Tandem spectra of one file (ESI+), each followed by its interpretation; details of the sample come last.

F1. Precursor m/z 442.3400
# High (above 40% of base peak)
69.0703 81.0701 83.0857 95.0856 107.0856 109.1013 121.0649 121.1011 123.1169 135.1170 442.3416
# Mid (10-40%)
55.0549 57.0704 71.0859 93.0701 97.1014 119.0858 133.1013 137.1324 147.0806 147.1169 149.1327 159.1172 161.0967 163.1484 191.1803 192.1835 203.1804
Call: Tentative composition C29H45O3+. The selected precursor is its M+1 isotope peak. Confidence 0.90. Retention time: 316 s.

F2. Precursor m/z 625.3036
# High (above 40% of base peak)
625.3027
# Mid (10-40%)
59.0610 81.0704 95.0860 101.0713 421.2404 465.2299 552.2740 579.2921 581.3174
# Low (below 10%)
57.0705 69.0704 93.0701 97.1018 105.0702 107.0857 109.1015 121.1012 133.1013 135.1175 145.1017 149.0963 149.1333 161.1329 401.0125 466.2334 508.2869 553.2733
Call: Likely formula C36H40N4O6 ([M+H]+, ion C36H41N4O6+). Class: Tetrapyrroles and derivatives. Confidence 0.80. Retention time: 306 s.
Peak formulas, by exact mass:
  625.3027: C36H41N4O6+ (precursor)
  553.2733: C34H37N2O5+ (C2H4N2O lost)
  552.2740: C35H38NO5+ (CH3N3O lost)
  508.2869: C34H38NO3+ (C2H3N3O3 lost)
  161.1329: C12H17+
  149.1333: C11H17+
  149.0963: C10H13O+
  145.1017: C11H13+
  135.1175: C10H15+
  133.1013: C10H13+
  109.1015: C8H13+
  107.0857: C8H11+
  105.0702: C8H9+
  101.0713: C4H9N2O+
  97.1018: C7H13+
  95.0860: C7H11+
  93.0701: C7H9+
  81.0704: C6H9+
  69.0704: C5H9+
  59.0610: C2H7N2+
  57.0705: C4H9+

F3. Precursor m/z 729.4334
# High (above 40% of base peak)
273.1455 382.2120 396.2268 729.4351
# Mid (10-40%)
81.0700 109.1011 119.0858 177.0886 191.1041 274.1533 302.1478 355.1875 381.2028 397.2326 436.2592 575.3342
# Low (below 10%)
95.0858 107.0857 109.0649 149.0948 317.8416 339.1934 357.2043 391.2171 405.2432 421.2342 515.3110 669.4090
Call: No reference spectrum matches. No confident formula. Low-mass fragments fit 119.0858 C9H11+, 109.1011 C8H13+, 107.0857 C8H11+, 95.0858 C7H11+, 81.0700 C6H9+. Retention time: 277 s.

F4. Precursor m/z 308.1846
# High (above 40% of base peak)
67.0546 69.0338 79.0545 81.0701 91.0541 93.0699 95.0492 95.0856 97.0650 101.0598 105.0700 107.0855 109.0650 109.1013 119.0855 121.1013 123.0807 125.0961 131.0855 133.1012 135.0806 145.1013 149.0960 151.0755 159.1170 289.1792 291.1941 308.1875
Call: Tentative composition C17H26NO4+. Confidence 0.86. Retention time: 180 s.
Peak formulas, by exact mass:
  308.1875: C17H26NO4+ (precursor)
  159.1170: C12H15+ (C5H11NO4 lost)
  151.0755: C9H11O2+ (C8H15NO2 lost)
  149.0960: C10H13O+ (C7H13NO3 lost)
  145.1013: C11H13+ (C6H13NO4 lost)
  135.0806: C9H11O+ (C8H15NO3 lost)
  133.1012: C10H13+ (C7H13NO4 lost)
  131.0855: C10H11+ (C7H15NO4 lost)
  125.0961: C8H13O+ (C9H13NO3 lost)
  123.0807: C8H11O+ (C9H15NO3 lost)
  119.0855: C9H11+ (C8H15NO4 lost)
  109.1013: C8H13+ (C9H13NO4 lost)
  109.0650: C7H9O+ (C10H17NO3 lost)
  107.0855: C8H11+
  105.0700: C8H9+
  101.0598: C5H9O2+
  97.0650: C6H9O+
  95.0856: C7H11+
  95.0492: C6H7O+
  93.0699: C7H9+
  91.0541: C7H7+
  81.0701: C6H9+
  79.0545: C6H7+
  69.0338: C4H5O+
  67.0546: C5H7+

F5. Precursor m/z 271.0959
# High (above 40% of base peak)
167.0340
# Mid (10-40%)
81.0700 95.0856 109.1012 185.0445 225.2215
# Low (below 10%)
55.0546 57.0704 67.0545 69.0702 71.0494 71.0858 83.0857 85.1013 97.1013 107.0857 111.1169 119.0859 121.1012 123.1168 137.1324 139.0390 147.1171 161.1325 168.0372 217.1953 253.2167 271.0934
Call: [M+H]+ of C16H14O4; a weak lead is 5-hydroxy-7-methoxy-2-phenyl-2,3-dihydrochromen-4-one, COc1cc(O)c2c(c1)OC(c1ccccc1)CC2=O or something close to it. Confidence 0.54. Retention time: 286 s.
Possible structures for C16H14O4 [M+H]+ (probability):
  5-hydroxy-7-methoxy-2-phenyl-2,3-dihydrochromen-4-one, COc1cc(O)c2c(c1)OC(c1ccccc1)CC2=O: 0.20
  8-Hydroxy-5-methoxyflavanone, COc1ccc(O)c2c1C(=O)CC(c1ccccc1)O2: 0.08
  none of these: 0.72
Peak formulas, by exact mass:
  167.0340: C8H7O4+ (C8H8 lost)
  139.0390: C7H7O3+ (C9H8O lost)
  81.0700: C6H9+ (C10H6O4 lost)
  71.0494: C4H7O+
  69.0702: C5H9+
  67.0545: C5H7+
  57.0704: C4H9+

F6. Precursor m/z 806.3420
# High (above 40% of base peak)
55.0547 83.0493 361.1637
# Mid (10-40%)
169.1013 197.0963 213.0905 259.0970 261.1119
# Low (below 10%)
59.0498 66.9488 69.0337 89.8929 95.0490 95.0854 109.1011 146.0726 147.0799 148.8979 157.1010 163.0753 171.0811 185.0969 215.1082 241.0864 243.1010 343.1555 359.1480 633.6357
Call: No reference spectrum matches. No confident formula. Low-mass fragments fit 169.1013 C13H13+, 55.0547 C4H7+. Retention time: 227 s.

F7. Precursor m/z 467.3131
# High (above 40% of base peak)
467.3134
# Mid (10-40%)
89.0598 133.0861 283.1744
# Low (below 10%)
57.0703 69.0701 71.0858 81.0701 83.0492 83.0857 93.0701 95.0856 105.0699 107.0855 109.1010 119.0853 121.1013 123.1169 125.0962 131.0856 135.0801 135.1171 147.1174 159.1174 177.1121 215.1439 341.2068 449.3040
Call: Tentative composition C28H44NaO4+. Another ion of the same compound would help confirm this. Confidence 0.83. Retention time: 291 s.
Peak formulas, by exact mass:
  467.3134: C28H44NaO4+ (precursor)
  449.3040: C28H42NaO3+ (H2O lost)
  159.1174: C12H15+
  147.1174: C11H15+
  135.1171: C10H15+
  125.0962: C8H13O+
  123.1169: C9H15+
  119.0853: C9H11+
  109.1010: C8H13+
  107.0855: C8H11+
  105.0699: C8H9+
  95.0856: C7H11+
  93.0701: C7H9+
  83.0492: C5H7O+
  81.0701: C6H9+
  71.0858: C5H11+
  69.0701: C5H9+
  57.0703: C4H9+

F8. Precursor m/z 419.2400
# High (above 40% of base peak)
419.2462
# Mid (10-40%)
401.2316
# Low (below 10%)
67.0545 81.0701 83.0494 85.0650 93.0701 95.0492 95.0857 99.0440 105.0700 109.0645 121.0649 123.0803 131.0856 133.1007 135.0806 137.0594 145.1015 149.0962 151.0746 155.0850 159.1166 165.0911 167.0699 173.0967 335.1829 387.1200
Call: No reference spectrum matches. Formula candidates: C22H36NaO6+, score 0.23. Precursor loses H2O to 401.2316. Low-mass fragments fit 159.1166 C12H15+, 155.0850 C12H11+, 145.1015 C11H13+, 133.1007 C10H13+, 131.0856 C10H11+, 105.0700 C8H9+, 95.0857 C7H11+, 93.0701 C7H9+, 81.0701 C6H9+, 67.0545 C5H7+. Retention time: 159 s.

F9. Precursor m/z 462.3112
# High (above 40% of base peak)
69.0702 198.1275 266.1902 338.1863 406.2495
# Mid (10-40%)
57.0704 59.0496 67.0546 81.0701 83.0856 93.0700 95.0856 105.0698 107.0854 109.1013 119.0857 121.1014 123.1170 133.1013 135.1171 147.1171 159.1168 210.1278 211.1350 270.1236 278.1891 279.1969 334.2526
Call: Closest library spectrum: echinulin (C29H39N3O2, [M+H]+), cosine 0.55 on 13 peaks; too weak to name it. Formula candidates: C29H40N3O2+, score 0.29. Precursor loses C4H8 to 406.2495. Low-mass fragments fit 159.1168 C12H15+, 147.1171 C11H15+, 135.1171 C10H15+, 133.1013 C10H13+, 123.1170 C9H15+, 119.0857 C9H11+, 109.1013 C8H13+, 107.0854 C8H11+, 105.0698 C8H9+, 95.0856 C7H11+, 93.0700 C7H9+, 83.0856 C6H11+, 81.0701 C6H9+, 69.0702 C5H9+, 67.0546 C5H7+, 59.0496 C3H7O+, 57.0704 C4H9+. Retention time: 277 s.

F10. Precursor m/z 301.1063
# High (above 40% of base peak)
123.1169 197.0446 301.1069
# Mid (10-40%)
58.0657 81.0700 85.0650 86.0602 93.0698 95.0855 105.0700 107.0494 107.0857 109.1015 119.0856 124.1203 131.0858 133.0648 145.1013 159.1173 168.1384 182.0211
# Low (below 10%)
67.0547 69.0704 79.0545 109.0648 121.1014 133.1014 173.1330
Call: Tentative composition C17H17O5+. Confidence 0.53. Retention time: 179 s.
Possible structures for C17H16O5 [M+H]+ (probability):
  COc1cc(O)c(C(=O)C=Cc2ccccc2)c(O)c1OC: 0.32
  COc1cc(O)c(OC)c(O)c1C(=O)C=Cc1ccccc1: 0.04
  none of these: 0.64
Peak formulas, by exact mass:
  301.1069: C17H17O5+ (precursor)
  197.0446: C9H9O5+ (C8H8 lost)
  182.0211: C8H6O5+•
  145.1013: C11H13+ (C6H4O5 lost)
  133.1014: C10H13+ (C7H4O5 lost)
  133.0648: C9H9O+ (C8H8O4 lost)
  131.0858: C10H11+ (C7H6O5 lost)
  119.0856: C9H11+ (C8H6O5 lost)
  109.0648: C7H9O+ (C10H8O4 lost)
  107.0857: C8H11+ (C9H6O5 lost)
  107.0494: C7H7O+ (C10H10O4 lost)
  105.0700: C8H9+ (C9H8O5 lost)
  95.0855: C7H11+
  93.0698: C7H9+
  85.0650: C5H9O+
  81.0700: C6H9+
  79.0545: C6H7+
  69.0704: C5H9+
  67.0547: C5H7+

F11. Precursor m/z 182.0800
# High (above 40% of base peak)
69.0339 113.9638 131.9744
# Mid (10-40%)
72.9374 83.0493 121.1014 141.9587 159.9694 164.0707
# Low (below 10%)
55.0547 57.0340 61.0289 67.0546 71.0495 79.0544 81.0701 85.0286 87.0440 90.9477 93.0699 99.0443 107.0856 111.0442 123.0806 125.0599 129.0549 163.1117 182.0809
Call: Tentative composition C9H12NO3+. A better scan would help confirm this. Much of the strong signal is not assigned to this ion. Retention time: 159 s.

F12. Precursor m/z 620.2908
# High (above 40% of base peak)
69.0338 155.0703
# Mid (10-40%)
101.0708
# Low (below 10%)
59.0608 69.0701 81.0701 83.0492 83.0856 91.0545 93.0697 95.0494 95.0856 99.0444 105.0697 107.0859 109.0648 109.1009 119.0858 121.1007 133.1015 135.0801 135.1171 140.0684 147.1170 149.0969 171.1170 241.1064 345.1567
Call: Likely formula C28H42O14 ([M+NH4]+, ion C28H46NO14+). Confidence 0.71. Retention time: 251 s.
Peak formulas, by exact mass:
  155.0703: C8H11O3+
  105.0697: C8H9+
  83.0856: C6H11+
  83.0492: C5H7O+
  81.0701: C6H9+
  69.0338: C4H5O+

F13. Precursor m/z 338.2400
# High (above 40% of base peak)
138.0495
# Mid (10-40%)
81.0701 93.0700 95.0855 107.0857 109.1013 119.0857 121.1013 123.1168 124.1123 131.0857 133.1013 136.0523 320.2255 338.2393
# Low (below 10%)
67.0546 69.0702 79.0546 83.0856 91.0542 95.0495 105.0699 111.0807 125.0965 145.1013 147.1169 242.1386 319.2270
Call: Tentative composition C20H33O4+. The selected precursor is its M+1 isotope peak. Confidence 0.54. Retention time: 224 s.

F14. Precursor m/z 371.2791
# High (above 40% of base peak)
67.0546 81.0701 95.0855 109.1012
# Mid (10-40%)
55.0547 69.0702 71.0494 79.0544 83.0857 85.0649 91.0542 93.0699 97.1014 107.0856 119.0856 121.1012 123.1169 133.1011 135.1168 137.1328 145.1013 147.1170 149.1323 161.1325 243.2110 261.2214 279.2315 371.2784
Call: Likely formula C21H38O5 ([M+H]+, ion C21H39O5+). Confidence 0.70. Retention time: 234 s.
Peak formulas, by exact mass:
  371.2784: C21H39O5+ (precursor)
  279.2315: C18H31O2+ (C3H8O3 lost)
  261.2214: C18H29O+ (C3H10O4 lost)
  243.2110: C18H27+ (C3H12O5 lost)
  161.1325: C12H17+
  149.1323: C11H17+
  147.1170: C11H15+
  145.1013: C11H13+
  137.1328: C10H17+
  135.1168: C10H15+
  133.1011: C10H13+
  123.1169: C9H15+
  119.0856: C9H11+
  109.1012: C8H13+
  107.0856: C8H11+
  97.1014: C7H13+
  95.0855: C7H11+
  93.0699: C7H9+
  91.0542: C7H7+
  85.0649: C5H9O+
  83.0857: C6H11+
  81.0701: C6H9+
  79.0544: C6H7+
  71.0494: C4H7O+
  69.0702: C5H9+
  67.0546: C5H7+
  55.0547: C4H7+

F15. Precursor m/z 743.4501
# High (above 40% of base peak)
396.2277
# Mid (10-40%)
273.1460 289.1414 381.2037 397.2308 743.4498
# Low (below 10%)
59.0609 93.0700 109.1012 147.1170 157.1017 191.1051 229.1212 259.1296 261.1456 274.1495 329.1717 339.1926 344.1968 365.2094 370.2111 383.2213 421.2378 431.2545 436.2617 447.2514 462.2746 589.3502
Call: Tentative composition C44H64NaO8+. Confidence 0.51. Retention time: 312 s.
Peak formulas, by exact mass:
  743.4498: C44H64NaO8+ (precursor)
  431.2545: C27H36NaO3+
  381.2037: C22H30NaO4+
  339.1926: C20H28NaO3+
  289.1414: C15H22NaO4+
  273.1460: C15H22NaO3+
  261.1456: C14H22NaO3+

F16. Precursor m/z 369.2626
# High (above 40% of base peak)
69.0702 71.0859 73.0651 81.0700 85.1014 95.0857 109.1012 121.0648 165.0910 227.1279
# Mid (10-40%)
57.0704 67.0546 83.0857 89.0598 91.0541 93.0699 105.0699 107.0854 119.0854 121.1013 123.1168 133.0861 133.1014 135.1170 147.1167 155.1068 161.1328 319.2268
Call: Likely formula C21H36O5 ([M+H]+, ion C21H37O5+). Confidence 0.73. Retention time: 286 s.
Peak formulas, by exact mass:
  319.2268: C20H31O3+ (CH6O2 lost)
  227.1279: C12H19O4+ (C9H18O lost)
  165.0910: C10H13O2+
  161.1328: C12H17+
  155.1068: C9H15O2+
  147.1167: C11H15+
  135.1170: C10H15+
  133.1014: C10H13+
  123.1168: C9H15+
  121.0648: C8H9O+
  119.0854: C9H11+
  109.1012: C8H13+
  107.0854: C8H11+
  105.0699: C8H9+
  95.0857: C7H11+
  93.0699: C7H9+
  91.0541: C7H7+
  85.1014: C6H13+
  83.0857: C6H11+
  81.0700: C6H9+
  73.0651: C4H9O+
  71.0859: C5H11+
  69.0702: C5H9+
  67.0546: C5H7+
  57.0704: C4H9+

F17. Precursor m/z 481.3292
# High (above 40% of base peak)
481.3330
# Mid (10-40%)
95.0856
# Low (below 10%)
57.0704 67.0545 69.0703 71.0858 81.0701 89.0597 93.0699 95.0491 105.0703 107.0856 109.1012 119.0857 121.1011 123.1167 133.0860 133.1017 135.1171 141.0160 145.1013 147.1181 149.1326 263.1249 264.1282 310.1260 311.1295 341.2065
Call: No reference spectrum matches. No confident formula. Low-mass fragments fit 149.1326 C11H17+, 145.1013 C11H13+, 135.1171 C10H15+, 133.1017 C10H13+, 123.1167 C9H15+, 119.0857 C9H11+, 109.1012 C8H13+, 107.0856 C8H11+, 105.0703 C8H9+, 95.0856 C7H11+, 93.0699 C7H9+, 89.0597 C4H9O2+, 81.0701 C6H9+, 71.0858 C5H11+, 69.0703 C5H9+, 67.0545 C5H7+, 57.0704 C4H9+. Retention time: 292 s.

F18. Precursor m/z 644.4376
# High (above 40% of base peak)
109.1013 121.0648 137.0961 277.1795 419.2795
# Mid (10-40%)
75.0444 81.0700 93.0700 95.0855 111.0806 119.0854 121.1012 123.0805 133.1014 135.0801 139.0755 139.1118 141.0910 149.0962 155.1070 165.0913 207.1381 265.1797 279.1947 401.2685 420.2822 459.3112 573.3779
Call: Likely formula C34H58O10 ([M+NH4]+, ion C34H62NO10+). Confidence 0.99. Retention time: 260 s.
Peak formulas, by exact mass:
  573.3779: C34H53O7+ (H9NO3 lost)
  279.1947: C17H27O3+
  277.1795: C17H25O3+
  265.1797: C16H25O3+
  207.1381: C13H19O2+
  165.0913: C10H13O2+
  155.1070: C9H15O2+
  149.0962: C10H13O+
  141.0910: C8H13O2+
  139.1118: C9H15O+
  139.0755: C8H11O2+
  137.0961: C9H13O+
  135.0801: C9H11O+
  133.1014: C10H13+
  123.0805: C8H11O+
  121.0648: C8H9O+
  119.0854: C9H11+
  111.0806: C7H11O+
  109.1013: C8H13+
  95.0855: C7H11+
  93.0700: C7H9+
  81.0700: C6H9+
  75.0444: C3H7O2+

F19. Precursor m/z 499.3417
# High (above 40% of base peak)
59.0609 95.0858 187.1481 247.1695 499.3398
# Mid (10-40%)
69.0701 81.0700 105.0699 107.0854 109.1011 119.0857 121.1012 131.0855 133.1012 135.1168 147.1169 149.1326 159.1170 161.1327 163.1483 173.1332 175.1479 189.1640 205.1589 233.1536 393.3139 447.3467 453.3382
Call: Likely formula C31H46O5 ([M+H]+, ion C31H47O5+). Confidence 0.82. Retention time: 298 s.
Peak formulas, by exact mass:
  499.3398: C31H47O5+ (precursor)
  453.3382: C30H45O3+ (CH2O2 lost)
  393.3139: C28H41O+ (C3H6O4 lost)
  247.1695: C16H23O2+
  233.1536: C15H21O2+
  205.1589: C14H21O+
  189.1640: C14H21+
  187.1481: C14H19+
  175.1479: C13H19+
  173.1332: C13H17+
  163.1483: C12H19+
  161.1327: C12H17+
  159.1170: C12H15+
  149.1326: C11H17+
  147.1169: C11H15+
  135.1168: C10H15+
  133.1012: C10H13+
  131.0855: C10H11+
  119.0857: C9H11+
  109.1011: C8H13+
  107.0854: C8H11+
  105.0699: C8H9+
  95.0858: C7H11+
  81.0700: C6H9+
  69.0701: C5H9+

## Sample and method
Source given for the study: environmental samples
MS platform: Q Exactive
Preparation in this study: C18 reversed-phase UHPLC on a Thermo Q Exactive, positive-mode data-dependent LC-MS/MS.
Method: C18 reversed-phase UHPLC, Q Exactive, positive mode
Project: EMP 500 Metabolomics
